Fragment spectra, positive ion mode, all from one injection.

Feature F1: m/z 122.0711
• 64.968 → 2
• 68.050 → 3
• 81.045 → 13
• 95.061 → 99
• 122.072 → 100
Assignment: Low-mass fragments fit 95.061 C5H7N2+, 81.045 C4H5N2+. Formula: undetermined. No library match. Eluted at 7.6 min.

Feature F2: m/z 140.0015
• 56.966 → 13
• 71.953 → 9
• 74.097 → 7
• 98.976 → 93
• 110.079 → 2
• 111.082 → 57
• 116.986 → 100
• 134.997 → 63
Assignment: Reads as inorganic or metal-containing ion. This scan alone may not settle the call. Confidence 0.74. Eluted at 7.7 min.

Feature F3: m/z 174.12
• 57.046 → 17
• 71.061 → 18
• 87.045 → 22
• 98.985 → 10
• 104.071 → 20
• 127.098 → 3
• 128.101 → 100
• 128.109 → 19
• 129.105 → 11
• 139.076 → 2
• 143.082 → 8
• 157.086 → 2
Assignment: Formula: undetermined. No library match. Eluted at 7.7 min.

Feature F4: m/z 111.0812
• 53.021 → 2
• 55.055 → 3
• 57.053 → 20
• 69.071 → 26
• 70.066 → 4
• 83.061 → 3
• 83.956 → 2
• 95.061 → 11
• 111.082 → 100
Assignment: Low-mass fragments fit 95.061 C5H7N2+, 83.061 C4H7N2+, 70.066 C4H8N+, 69.071 C5H9+, 55.055 C4H7+. Formula: undetermined. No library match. Eluted at 7.7 min.

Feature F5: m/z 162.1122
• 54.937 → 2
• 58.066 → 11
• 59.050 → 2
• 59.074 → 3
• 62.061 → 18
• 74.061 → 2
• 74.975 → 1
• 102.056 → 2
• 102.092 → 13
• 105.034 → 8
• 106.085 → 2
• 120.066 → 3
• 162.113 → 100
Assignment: Low-mass fragments fit 120.066 C4H10NO3+, 102.056 C4H8NO2+, 74.061 C3H8NO+, 62.061 C2H8NO+, 58.066 C3H8N+. Formula: undetermined. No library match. Eluted at 7.7 min.

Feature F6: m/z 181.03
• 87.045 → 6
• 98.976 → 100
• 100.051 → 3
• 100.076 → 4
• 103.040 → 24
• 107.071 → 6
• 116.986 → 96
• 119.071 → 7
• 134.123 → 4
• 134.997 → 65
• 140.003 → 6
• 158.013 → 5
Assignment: Probably not a sample metabolite as such: calcium adduct ion, CaC9H10Na+. Confidence 0.95. Eluted at 7.7 min.

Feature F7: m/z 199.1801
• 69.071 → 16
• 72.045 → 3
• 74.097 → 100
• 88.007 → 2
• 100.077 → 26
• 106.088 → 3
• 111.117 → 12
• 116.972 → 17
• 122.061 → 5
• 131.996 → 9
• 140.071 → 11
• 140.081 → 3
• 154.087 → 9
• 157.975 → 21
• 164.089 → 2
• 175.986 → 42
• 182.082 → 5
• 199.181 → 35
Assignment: Low-mass fragments fit 111.117 C8H15+, 100.077 C5H10NO+, 74.097 C4H12N+, 69.071 C5H9+. Formula: undetermined. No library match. Eluted at 7.8 min.

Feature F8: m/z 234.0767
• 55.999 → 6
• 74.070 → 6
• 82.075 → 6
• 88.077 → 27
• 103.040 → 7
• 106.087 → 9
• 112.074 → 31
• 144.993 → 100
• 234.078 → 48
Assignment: Low-mass fragments fit 88.077 C4H10NO+. Formula: undetermined. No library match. Eluted at 7.8 min.

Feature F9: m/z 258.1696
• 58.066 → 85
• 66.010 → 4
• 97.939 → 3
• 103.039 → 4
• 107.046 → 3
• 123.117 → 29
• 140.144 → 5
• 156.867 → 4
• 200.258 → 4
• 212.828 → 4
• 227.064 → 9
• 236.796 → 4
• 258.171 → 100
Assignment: Low-mass fragments fit 140.144 C9H18N+, 123.117 C9H15+, 58.066 C3H8N+. Formula: undetermined. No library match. Eluted at 7.9 min.

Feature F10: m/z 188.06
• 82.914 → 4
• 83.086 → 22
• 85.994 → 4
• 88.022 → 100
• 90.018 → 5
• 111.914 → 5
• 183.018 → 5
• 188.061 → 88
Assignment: Low-mass fragments fit 83.086 C6H11+. Formula: undetermined. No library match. Eluted at 7.9 min.

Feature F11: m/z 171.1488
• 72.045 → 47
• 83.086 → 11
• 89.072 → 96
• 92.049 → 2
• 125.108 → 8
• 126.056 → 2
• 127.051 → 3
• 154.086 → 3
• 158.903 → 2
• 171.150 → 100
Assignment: Low-mass fragments fit 125.108 C7H13N2+, 89.072 C3H9N2O+, 83.086 C6H11+, 72.045 C3H6NO+. Formula: undetermined. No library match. Eluted at 7.9 min.

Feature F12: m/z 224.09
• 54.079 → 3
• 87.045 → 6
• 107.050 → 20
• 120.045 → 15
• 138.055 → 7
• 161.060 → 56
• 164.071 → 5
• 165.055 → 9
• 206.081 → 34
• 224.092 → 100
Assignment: Low-mass fragments fit 87.045 C4H7O2+. Formula: undetermined. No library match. Eluted at 8.0 min.

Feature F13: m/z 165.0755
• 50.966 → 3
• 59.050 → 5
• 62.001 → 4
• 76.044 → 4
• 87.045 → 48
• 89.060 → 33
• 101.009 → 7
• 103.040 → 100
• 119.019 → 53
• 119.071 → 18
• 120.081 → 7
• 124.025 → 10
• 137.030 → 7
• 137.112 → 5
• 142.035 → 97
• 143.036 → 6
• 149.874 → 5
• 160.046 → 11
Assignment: Low-mass fragments fit 119.071 C5H11O3+, 103.040 C4H7O3+, 89.060 C4H9O2+, 87.045 C4H7O2+, 59.050 C3H7O+. Formula: undetermined. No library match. Eluted at 8.0 min.

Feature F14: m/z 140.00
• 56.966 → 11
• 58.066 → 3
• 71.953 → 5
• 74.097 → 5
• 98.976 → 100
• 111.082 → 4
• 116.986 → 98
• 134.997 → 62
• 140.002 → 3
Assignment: Reads as inorganic or metal-containing ion. Confidence 0.80. Eluted at 8.0 min.

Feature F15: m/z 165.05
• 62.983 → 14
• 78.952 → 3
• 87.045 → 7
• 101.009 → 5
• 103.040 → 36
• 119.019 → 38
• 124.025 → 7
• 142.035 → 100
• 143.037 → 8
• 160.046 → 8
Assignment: Probably not a sample metabolite as such: magnesium adduct ion, MgC6H9N2O2+. Confidence 0.52. Eluted at 8.1 min.

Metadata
Sample origin: Mycobacterium_sp
Instrument: Q Exactive
Preparation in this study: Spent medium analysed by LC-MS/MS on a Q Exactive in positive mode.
Study design: Heterotrophic bacterial isolates from Avena (oat) rhizosphere were grown in plant exudate medium to study which exudate compounds they take up. Spent medium of each isolate is compared with a control spent medium without bacteria.
Sample metadata: strain: URHB0044; material: spent medium; method: Q Exactive, positive mode, LC-MS/MS; treatment: bacterial isolate incubation in plant exudates
Data set: Avena isolates exudates uptake
